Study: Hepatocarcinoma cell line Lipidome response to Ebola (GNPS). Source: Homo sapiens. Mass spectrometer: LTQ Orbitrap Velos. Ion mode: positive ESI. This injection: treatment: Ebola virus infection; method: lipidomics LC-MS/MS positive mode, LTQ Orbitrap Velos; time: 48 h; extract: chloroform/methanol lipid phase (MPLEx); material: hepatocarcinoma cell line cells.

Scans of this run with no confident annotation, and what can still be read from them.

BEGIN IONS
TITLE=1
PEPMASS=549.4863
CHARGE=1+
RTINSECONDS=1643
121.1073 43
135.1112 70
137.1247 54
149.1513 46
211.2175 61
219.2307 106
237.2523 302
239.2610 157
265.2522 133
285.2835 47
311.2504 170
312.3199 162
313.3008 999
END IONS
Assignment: Composition C35H65O4+; not identified further. This scan alone may not settle the call. Much of the strong signal is not assigned to this ion.

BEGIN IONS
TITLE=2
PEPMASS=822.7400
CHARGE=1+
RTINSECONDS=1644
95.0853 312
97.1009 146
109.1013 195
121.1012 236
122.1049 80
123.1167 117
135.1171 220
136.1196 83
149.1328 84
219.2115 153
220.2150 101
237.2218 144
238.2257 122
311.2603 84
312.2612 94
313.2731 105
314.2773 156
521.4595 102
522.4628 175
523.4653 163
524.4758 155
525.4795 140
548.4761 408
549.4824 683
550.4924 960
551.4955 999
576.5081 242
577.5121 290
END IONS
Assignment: Fragments with one fitting formula: 149.1328 C11H17+, 135.1171 C10H15+, 123.1167 C9H15+, 121.1012 C9H13+, 109.1013 C8H13+, 97.1009 C7H13+, 95.0853 C7H11+. No formula scored well. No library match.

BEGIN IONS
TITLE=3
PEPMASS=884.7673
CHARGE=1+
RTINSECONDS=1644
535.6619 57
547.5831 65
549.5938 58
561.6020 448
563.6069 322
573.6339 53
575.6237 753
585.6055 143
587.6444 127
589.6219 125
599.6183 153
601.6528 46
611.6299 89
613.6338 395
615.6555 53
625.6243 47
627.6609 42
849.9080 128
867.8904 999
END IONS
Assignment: Composition C56H102NO6+; not identified further. This scan alone may not settle the call.

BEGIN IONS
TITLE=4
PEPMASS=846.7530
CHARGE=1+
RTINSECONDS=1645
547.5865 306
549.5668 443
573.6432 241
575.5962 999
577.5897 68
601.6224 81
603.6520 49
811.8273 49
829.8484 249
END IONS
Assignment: Best ion formula, uncertain: C53H100NO6+.

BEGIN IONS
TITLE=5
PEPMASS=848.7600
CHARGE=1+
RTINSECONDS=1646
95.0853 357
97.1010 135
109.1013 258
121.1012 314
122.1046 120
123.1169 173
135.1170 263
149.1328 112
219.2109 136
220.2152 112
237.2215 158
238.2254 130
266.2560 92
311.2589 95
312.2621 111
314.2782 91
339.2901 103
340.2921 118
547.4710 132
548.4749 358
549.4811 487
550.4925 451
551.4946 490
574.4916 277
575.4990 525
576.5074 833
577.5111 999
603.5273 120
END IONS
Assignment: Best ion formula, uncertain: C53H100NO6+. The selected precursor is its M+2 isotope peak.

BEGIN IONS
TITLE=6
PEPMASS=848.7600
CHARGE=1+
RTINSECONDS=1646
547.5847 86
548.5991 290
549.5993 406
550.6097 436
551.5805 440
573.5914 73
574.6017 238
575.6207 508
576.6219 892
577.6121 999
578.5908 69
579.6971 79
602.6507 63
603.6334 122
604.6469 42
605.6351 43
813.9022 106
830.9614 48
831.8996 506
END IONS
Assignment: Composition C53H100NO6+; not identified further. The selected precursor is its M+2 isotope peak.

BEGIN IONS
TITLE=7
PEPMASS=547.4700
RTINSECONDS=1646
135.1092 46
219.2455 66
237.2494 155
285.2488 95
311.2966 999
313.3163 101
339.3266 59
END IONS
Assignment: Composition C35H63O4+; not identified further. This scan alone may not settle the call.

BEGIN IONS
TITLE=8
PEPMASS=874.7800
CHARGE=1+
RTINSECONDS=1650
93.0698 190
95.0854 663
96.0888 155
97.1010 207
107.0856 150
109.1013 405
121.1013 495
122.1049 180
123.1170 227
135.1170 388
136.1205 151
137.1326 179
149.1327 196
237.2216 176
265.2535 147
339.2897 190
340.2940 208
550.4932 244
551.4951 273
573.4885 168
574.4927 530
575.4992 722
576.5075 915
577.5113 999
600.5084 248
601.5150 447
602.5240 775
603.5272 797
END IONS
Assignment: Fragments with one fitting formula: 149.1327 C11H17+, 137.1326 C10H17+, 135.1170 C10H15+, 123.1170 C9H15+, 121.1013 C9H13+, 109.1013 C8H13+, 107.0856 C8H11+, 97.1010 C7H13+, 95.0854 C7H11+, 93.0698 C7H9+. No formula scored well. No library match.

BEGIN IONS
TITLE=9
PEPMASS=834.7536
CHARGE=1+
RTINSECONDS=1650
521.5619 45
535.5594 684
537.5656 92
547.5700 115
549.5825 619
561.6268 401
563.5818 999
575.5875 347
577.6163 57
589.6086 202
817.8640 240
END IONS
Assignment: Composition C52H100NO6+; not identified further. This scan alone may not settle the call.

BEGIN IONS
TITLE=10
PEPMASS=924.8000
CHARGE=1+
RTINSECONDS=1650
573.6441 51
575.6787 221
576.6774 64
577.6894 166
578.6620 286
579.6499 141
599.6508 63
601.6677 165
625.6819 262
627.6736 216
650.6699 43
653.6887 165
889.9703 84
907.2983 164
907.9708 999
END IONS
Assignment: Best ion formula, uncertain: C59H106NO6+.

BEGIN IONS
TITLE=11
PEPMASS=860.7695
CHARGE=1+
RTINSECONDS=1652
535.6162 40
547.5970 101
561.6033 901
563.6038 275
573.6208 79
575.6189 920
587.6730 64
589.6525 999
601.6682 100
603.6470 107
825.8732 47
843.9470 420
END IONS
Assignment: Best ion formula, uncertain: C54H102NO6+.

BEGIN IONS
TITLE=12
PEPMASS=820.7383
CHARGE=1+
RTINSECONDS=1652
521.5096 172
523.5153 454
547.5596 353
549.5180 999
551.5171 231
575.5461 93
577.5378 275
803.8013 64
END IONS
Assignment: Best ion formula, uncertain: C51H98NO6+. This scan alone may not settle the call. Much of the strong signal is not assigned to this ion.

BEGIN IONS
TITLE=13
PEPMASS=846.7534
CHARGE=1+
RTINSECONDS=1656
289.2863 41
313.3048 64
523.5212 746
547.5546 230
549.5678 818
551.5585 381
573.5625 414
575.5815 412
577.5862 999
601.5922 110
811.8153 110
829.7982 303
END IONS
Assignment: Best ion formula, uncertain: C53H100NO6+.

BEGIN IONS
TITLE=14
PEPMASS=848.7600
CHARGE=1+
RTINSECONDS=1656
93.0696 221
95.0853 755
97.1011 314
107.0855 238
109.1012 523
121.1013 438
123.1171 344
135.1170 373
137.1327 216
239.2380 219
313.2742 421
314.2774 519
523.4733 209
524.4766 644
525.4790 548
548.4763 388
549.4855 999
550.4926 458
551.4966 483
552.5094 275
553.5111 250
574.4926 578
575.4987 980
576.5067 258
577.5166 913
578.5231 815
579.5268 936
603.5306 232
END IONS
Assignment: Composition C53H100NO6+; not identified further. The selected precursor is its M+2 isotope peak.

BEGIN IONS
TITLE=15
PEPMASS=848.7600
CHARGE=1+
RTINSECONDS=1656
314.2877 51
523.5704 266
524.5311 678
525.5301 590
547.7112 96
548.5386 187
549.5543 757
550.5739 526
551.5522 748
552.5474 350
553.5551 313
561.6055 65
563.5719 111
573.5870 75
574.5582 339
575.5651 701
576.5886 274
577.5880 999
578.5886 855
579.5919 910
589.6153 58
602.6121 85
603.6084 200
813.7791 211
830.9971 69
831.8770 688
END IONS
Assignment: Best ion formula, uncertain: C53H100NO6+. The selected precursor is its M+2 isotope peak.

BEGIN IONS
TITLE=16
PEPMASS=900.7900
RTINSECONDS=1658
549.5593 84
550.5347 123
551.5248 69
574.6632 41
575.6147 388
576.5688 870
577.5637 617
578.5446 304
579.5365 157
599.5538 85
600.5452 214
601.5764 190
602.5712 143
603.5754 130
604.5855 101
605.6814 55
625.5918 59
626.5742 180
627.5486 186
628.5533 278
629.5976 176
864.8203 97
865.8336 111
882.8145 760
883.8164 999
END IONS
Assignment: Best ion formula, uncertain: C57H104NO6+. The selected precursor is its M+2 isotope peak.

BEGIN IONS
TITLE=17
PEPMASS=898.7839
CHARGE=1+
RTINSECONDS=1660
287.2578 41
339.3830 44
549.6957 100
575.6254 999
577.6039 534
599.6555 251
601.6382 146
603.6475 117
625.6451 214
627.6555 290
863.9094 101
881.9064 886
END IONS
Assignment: Best ion formula, uncertain: C57H104NO6+.

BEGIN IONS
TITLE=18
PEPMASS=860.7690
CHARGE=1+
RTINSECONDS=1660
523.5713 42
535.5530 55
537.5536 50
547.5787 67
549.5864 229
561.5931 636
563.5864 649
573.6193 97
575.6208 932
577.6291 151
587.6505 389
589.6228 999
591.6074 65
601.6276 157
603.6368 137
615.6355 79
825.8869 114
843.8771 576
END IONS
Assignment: Best ion formula, uncertain: C54H102NO6+. This scan alone may not settle the call.

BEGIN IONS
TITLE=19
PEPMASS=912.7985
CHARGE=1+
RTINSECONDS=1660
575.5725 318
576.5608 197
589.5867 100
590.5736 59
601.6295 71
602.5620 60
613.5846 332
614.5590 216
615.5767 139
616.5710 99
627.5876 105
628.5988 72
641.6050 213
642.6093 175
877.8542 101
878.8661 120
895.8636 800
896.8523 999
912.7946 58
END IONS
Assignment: Best ion formula, uncertain: C58H106NO6+. This scan alone may not settle the call. Much of the strong signal is not assigned to this ion.
